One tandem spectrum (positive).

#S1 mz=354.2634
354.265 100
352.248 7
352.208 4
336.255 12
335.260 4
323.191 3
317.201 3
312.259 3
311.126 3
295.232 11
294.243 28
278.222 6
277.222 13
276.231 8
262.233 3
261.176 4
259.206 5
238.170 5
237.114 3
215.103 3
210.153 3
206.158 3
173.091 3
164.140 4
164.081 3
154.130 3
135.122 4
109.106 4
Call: Best ion formula, uncertain: C20H36NO4+. Retention time: 5.2 min.

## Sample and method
Organism: Homo sapiens
MS platform: maXis
Clinical group: deceased
Treatment: decomposition of donor body outdoors
Material: skin swab
Method: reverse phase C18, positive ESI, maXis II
Extract: 80% methanol
Study: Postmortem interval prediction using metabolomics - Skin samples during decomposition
